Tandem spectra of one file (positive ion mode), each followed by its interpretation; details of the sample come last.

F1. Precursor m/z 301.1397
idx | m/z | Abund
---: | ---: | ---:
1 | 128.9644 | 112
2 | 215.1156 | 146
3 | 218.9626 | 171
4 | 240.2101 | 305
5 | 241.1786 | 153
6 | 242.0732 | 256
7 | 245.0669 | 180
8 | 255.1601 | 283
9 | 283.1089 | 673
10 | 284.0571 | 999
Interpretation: Tentative composition C16H22NaO4+. A better scan would help confirm this. Much of the strong signal is not assigned to this ion. RT 169 s.

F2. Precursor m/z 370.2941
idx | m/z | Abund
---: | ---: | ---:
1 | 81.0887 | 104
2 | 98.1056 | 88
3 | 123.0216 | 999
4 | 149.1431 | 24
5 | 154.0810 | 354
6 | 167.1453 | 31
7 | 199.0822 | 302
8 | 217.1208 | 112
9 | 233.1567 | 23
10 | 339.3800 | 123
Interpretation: Tentative composition C21H40NO4+. A better scan would help confirm this. RT 123 s.

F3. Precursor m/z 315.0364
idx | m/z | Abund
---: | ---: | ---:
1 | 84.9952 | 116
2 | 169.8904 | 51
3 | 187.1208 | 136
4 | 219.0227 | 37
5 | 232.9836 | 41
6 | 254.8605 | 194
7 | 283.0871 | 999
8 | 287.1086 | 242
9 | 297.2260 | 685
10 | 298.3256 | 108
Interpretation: Likely inorganic or metal-containing ion. A better scan would help confirm this. RT 167 s.

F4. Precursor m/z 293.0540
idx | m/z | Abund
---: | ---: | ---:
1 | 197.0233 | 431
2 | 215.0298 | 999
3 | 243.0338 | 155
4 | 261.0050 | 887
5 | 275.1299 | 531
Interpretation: Likely inorganic or metal-containing ion. A better scan would help confirm this. RT 153 s.

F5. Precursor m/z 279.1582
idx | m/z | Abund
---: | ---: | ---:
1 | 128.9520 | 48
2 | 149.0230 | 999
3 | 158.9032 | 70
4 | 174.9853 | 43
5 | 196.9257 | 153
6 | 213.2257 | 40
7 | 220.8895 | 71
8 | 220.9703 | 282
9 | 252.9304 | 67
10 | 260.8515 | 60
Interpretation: Ion C16H23O4+, likely [M+H]+ of C16H22O4; structure open. Class: Benzene and substituted derivatives. A better scan would help confirm this. RT 42 s.
Fragment ions: 149.0230 C8H5O3+
Possible structures for C16H22O4 [M+H]+ (probability): Dibutyl phthalate, CCCCOC(=O)c1ccccc1C(=O)OCCCC 0.22 | Diisobutyl phthalate, CC(C)COC(=O)c1ccccc1C(=O)OCC(C)C 0.06 | Octyl hydrogen phthalate, CCCCCCCCOC(=O)c1ccccc1C(=O)O 0.05 | other 0.67

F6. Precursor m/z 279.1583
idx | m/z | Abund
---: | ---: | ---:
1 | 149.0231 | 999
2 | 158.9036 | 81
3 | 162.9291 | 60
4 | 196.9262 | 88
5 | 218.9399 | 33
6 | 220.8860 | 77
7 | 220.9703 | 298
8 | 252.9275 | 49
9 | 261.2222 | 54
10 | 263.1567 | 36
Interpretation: Ion C16H23O4+, likely [M+H]+ of C16H22O4; structure open. Class: Benzene and substituted derivatives. A better scan would help confirm this. RT 112 s.
Fragment ions: 149.0231 C8H5O3+
Possible structures for C16H22O4 [M+H]+ (probability): Dibutyl phthalate, CCCCOC(=O)c1ccccc1C(=O)OCCCC 0.22 | Diisobutyl phthalate, CC(C)COC(=O)c1ccccc1C(=O)OCC(C)C 0.06 | Octyl hydrogen phthalate, CCCCCCCCOC(=O)c1ccccc1C(=O)O 0.05 | other 0.67

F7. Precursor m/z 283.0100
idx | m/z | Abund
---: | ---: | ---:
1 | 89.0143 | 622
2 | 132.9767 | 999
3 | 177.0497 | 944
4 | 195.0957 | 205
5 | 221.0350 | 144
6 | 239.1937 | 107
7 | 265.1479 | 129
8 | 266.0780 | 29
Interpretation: Ranked ion formulas (unconfirmed): C5H13N2NaO6PS+ 0.13. RT 154 s.

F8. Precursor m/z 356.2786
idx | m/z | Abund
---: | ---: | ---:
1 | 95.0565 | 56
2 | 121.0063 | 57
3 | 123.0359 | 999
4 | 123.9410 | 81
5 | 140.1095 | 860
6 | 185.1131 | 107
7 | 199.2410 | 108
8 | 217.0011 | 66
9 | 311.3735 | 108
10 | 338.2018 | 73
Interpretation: Tentative composition C20H38NO4+. A better scan would help confirm this. Much of the strong signal is not assigned to this ion. RT 64 s.

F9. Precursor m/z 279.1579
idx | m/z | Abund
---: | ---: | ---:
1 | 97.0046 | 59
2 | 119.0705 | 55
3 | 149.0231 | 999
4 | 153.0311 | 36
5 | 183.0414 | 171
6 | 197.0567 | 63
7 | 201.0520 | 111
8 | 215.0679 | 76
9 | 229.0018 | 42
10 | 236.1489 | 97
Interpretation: Ion C16H23O4+, likely [M+H]+ of C16H22O4; structure open. Class: Benzene and substituted derivatives. RT 148 s.
Fragment ions: 119.0705 C5H11O3+ | 149.0231 C8H5O3+
Possible structures for C16H22O4 [M+H]+ (probability): Octyl hydrogen phthalate, CCCCCCCCOC(=O)c1ccccc1C(=O)O 0.09 | Diisobutyl phthalate, CC(C)COC(=O)c1ccccc1C(=O)OCC(C)C 0.05 | Dibutyl phthalate, CCCCOC(=O)c1ccccc1C(=O)OCCCC 0.05 | other 0.81

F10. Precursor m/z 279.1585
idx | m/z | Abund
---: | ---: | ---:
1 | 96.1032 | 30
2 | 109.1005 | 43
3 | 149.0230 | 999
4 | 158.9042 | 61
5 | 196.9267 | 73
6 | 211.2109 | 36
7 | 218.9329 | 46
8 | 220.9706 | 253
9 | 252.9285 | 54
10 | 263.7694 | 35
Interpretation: Ion C16H23O4+, likely [M+H]+ of C16H22O4; structure open. Class: Benzene and substituted derivatives. RT 76 s.
Fragment ions: 109.1005 C8H13+ | 149.0230 C8H5O3+
Possible structures for C16H22O4 [M+H]+ (probability): Dibutyl phthalate, CCCCOC(=O)c1ccccc1C(=O)OCCCC 0.30 | Diisobutyl phthalate, CC(C)COC(=O)c1ccccc1C(=O)OCC(C)C 0.11 | MEHP, CCCCC(CC)COC(=O)c1ccccc1C(=O)O 0.08 | Octyl hydrogen phthalate, CCCCCCCCOC(=O)c1ccccc1C(=O)O 0.05 | other 0.46

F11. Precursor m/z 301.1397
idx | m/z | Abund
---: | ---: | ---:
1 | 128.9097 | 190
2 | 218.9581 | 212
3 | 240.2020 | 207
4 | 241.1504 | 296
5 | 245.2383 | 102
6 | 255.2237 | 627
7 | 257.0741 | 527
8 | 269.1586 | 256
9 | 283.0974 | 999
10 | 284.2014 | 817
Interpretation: Tentative composition C16H22NaO4+. Much of the strong signal is not assigned to this ion. RT 160 s.

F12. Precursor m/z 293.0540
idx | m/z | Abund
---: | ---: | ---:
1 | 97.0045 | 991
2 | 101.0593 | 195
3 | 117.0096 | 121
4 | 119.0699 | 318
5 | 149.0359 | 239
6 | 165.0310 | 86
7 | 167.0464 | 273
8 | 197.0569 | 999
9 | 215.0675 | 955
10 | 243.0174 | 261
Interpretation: Likely inorganic or metal-containing ion. A better scan would help confirm this. RT 152 s.

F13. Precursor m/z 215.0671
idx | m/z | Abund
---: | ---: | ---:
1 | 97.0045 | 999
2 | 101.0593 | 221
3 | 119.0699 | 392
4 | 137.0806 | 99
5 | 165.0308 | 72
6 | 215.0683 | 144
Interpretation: Tentative composition C6H16O6P+. Class: Organic phosphonic acids and derivatives. RT 147 s.
Fragment ions: 97.0045 CH6O3P+ | 101.0593 C5H9O2+ | 119.0699 C5H11O3+ | 165.0308 C5H10O4P+ | 215.0683 C6H16O6P+ precursor

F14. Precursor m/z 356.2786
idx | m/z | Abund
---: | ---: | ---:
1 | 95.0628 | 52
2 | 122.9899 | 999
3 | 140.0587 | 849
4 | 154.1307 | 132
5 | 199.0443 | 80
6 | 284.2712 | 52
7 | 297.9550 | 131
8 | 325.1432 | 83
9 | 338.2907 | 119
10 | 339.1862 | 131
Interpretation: Tentative composition C20H38NO4+. A better scan would help confirm this. Much of the strong signal is not assigned to this ion. RT 88 s.

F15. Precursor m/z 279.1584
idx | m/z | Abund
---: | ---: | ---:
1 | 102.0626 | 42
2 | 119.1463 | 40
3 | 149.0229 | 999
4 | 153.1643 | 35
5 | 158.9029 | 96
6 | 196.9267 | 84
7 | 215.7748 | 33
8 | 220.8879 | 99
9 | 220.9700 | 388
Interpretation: Ion C16H23O4+, likely [M+H]+ of C16H22O4; structure open. A better scan would help confirm this. RT 54 s.
Fragment ions: 149.0229 C8H5O3+
Possible structures for C16H22O4 [M+H]+ (probability): Dibutyl phthalate, CCCCOC(=O)c1ccccc1C(=O)OCCCC 0.30 | Diisobutyl phthalate, CC(C)COC(=O)c1ccccc1C(=O)OCC(C)C 0.06 | MEHP, CCCCC(CC)COC(=O)c1ccccc1C(=O)O 0.04 | other 0.60

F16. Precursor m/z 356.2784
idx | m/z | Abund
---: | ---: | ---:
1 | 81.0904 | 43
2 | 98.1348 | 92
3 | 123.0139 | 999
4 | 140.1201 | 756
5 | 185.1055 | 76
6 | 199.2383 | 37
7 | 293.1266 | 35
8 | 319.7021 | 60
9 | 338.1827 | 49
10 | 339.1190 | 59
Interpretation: Tentative composition C20H38NO4+. A better scan would help confirm this. RT 41 s.

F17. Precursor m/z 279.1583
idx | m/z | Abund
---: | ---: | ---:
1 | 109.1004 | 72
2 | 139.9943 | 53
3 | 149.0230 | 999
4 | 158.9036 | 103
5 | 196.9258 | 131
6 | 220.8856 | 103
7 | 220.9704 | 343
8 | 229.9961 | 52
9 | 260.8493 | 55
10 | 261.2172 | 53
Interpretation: Ion C16H23O4+, likely [M+H]+ of C16H22O4; structure open. Class: Benzene and substituted derivatives. A better scan would help confirm this. RT 30 s.
Fragment ions: 109.1004 C8H13+ | 149.0230 C8H5O3+
Possible structures for C16H22O4 [M+H]+ (probability): Dibutyl phthalate, CCCCOC(=O)c1ccccc1C(=O)OCCCC 0.25 | Diisobutyl phthalate, CC(C)COC(=O)c1ccccc1C(=O)OCC(C)C 0.07 | Octyl hydrogen phthalate, CCCCCCCCOC(=O)c1ccccc1C(=O)O 0.05 | other 0.63

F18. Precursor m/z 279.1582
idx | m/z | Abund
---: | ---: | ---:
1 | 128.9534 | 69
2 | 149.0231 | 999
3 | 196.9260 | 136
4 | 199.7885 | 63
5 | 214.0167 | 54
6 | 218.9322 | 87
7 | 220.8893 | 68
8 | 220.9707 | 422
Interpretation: Ion C16H23O4+, likely [M+H]+ of C16H22O4; structure open. A better scan would help confirm this. RT 18 s.
Fragment ions: 149.0231 C8H5O3+
Possible structures for C16H22O4 [M+H]+ (probability): Diisobutyl phthalate, CC(C)COC(=O)c1ccccc1C(=O)OCC(C)C 0.22 | Octyl hydrogen phthalate, CCCCCCCCOC(=O)c1ccccc1C(=O)O 0.03 | other 0.75

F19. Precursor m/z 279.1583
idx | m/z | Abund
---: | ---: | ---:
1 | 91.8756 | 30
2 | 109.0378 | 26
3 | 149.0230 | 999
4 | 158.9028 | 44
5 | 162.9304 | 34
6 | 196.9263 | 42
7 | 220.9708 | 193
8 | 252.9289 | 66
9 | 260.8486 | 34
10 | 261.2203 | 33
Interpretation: Ion C16H23O4+, likely [M+H]+ of C16H22O4; structure open. Class: Benzene and substituted derivatives. RT 125 s.
Fragment ions: 149.0230 C8H5O3+
Possible structures for C16H22O4 [M+H]+ (probability): Dibutyl phthalate, CCCCOC(=O)c1ccccc1C(=O)OCCCC 0.30 | Diisobutyl phthalate, CC(C)COC(=O)c1ccccc1C(=O)OCC(C)C 0.11 | MEHP, CCCCC(CC)COC(=O)c1ccccc1C(=O)O 0.08 | Octyl hydrogen phthalate, CCCCCCCCOC(=O)c1ccccc1C(=O)O 0.05 | other 0.46

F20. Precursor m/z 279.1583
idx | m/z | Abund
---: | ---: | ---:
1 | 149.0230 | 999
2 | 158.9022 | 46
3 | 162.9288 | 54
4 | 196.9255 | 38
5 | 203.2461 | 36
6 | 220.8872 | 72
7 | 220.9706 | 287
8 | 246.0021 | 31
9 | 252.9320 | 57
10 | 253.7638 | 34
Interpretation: Ion C16H23O4+, likely [M+H]+ of C16H22O4; structure open. Class: Benzene and substituted derivatives. A better scan would help confirm this. RT 88 s.
Fragment ions: 149.0230 C8H5O3+
Possible structures for C16H22O4 [M+H]+ (probability): Octyl hydrogen phthalate, CCCCCCCCOC(=O)c1ccccc1C(=O)O 0.22 | Dibutyl phthalate, CCCCOC(=O)c1ccccc1C(=O)OCCCC 0.06 | Diisobutyl phthalate, CC(C)COC(=O)c1ccccc1C(=O)OCC(C)C 0.06 | other 0.66

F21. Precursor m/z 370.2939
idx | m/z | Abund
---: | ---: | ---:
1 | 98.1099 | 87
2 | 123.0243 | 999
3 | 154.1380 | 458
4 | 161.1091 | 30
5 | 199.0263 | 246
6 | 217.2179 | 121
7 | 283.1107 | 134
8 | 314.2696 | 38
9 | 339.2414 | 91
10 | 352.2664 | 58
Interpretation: Tentative composition C21H40NO4+. A better scan would help confirm this. RT 144 s.

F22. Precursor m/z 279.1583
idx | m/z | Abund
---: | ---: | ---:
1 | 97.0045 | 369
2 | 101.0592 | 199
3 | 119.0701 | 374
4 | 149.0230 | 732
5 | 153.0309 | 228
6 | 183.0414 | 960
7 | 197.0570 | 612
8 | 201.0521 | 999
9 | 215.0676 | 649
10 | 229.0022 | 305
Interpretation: Tentative composition C16H23O4+. A better scan would help confirm this. Much of the strong signal is not assigned to this ion. RT 137 s.

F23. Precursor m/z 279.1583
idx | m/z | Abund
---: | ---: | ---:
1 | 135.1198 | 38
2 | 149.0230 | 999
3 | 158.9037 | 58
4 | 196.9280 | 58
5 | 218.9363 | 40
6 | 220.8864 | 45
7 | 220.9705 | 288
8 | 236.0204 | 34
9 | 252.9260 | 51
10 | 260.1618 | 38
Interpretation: Ion C16H23O4+, likely [M+H]+ of C16H22O4; structure open. Class: Benzene and substituted derivatives. A better scan would help confirm this. RT 64 s.
Fragment ions: 149.0230 C8H5O3+
Possible structures for C16H22O4 [M+H]+ (probability): Dibutyl phthalate, CCCCOC(=O)c1ccccc1C(=O)OCCCC 0.30 | Diisobutyl phthalate, CC(C)COC(=O)c1ccccc1C(=O)OCC(C)C 0.07 | MEHP, CCCCC(CC)COC(=O)c1ccccc1C(=O)O 0.04 | Octyl hydrogen phthalate, CCCCCCCCOC(=O)c1ccccc1C(=O)O 0.04 | other 0.55

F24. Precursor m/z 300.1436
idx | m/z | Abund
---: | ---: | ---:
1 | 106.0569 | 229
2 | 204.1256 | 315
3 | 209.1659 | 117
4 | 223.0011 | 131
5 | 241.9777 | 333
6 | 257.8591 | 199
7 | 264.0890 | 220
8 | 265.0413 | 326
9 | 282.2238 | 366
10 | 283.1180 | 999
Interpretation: Precursor loses NH3 to 283.1180. RT 42 s.

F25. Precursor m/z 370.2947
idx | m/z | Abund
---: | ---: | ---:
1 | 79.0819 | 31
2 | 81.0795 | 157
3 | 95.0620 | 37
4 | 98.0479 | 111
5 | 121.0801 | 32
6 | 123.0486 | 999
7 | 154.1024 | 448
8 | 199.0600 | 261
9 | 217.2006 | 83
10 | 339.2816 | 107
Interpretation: Tentative composition C21H40NO4+. A better scan would help confirm this. Much of the strong signal is not assigned to this ion. RT 2 s.

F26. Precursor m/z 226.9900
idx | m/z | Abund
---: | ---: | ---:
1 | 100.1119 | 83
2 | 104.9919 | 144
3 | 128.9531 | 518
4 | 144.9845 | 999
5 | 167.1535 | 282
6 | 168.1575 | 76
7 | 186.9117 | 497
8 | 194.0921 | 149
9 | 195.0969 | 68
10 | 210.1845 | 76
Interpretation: Likely inorganic or metal-containing ion. A better scan would help confirm this. RT 169 s.

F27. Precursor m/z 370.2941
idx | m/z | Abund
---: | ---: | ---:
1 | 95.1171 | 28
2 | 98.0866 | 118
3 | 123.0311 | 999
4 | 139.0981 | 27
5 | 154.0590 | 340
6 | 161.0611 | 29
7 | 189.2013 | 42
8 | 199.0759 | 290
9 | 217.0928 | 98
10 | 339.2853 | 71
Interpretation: Tentative composition C21H40NO4+. A better scan would help confirm this. RT 135 s.
Fragment ions: 123.0311 C6H5NO2+•

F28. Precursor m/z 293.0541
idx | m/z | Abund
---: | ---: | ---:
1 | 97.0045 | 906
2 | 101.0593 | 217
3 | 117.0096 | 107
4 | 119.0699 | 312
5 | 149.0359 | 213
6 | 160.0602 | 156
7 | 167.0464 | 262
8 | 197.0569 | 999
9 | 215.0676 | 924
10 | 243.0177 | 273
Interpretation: Likely inorganic or metal-containing ion. A better scan would help confirm this. RT 143 s.

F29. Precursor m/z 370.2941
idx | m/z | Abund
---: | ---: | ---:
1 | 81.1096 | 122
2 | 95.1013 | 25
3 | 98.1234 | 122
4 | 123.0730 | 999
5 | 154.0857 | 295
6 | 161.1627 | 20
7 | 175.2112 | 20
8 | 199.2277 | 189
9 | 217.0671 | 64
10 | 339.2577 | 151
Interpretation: Tentative composition C21H40NO4+. A better scan would help confirm this. RT 99 s.

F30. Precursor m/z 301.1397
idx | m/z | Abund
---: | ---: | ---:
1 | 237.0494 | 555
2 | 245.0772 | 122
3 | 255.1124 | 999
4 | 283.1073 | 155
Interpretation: The ion is C16H22NaO4+. This ion alone may not settle the call. RT 159 s.

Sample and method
Source: Homo sapiens
Instrument: LTQ Velos ETD
Study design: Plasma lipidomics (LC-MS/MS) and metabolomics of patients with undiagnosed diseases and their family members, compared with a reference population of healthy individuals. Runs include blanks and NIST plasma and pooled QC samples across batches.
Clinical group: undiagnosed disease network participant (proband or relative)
Method: LC-MS/MS lipidomics, positive mode
Material: blood plasma
Dataset: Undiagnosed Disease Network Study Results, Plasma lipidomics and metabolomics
